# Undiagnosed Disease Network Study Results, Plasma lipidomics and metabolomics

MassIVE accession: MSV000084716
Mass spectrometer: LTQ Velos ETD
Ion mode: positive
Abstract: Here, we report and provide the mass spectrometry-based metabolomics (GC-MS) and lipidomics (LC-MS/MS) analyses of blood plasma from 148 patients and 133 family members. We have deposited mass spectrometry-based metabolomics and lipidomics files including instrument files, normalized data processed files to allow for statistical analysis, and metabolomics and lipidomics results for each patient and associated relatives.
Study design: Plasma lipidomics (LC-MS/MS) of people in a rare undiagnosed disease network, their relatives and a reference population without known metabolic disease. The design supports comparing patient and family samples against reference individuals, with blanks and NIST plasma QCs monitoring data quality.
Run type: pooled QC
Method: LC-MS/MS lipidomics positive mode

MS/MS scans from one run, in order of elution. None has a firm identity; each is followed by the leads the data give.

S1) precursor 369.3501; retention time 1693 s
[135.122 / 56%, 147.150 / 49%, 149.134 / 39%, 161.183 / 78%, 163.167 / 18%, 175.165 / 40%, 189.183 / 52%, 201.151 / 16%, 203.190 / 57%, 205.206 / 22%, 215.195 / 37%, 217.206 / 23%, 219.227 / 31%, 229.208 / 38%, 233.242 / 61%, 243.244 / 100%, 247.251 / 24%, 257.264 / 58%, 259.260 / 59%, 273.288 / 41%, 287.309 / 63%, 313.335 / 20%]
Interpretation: Ion formula C27H45+; adduct and structure open. This scan alone may not settle the call. Much of the strong signal is not assigned to this ion.

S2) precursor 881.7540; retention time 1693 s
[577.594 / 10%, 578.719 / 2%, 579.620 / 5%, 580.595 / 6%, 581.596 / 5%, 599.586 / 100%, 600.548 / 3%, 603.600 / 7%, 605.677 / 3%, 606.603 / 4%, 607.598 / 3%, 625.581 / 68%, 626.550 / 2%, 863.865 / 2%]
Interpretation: Ion formula C55H102NaO6+; adduct and structure open. This scan alone may not settle the call.

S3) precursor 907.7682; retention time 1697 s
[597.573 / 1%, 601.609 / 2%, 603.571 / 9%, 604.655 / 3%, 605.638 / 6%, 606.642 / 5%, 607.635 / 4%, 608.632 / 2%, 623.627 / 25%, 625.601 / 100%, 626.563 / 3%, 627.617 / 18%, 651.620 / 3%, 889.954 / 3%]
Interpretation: Ion formula C57H104NaO6+; adduct and structure open. This scan alone may not settle the call.
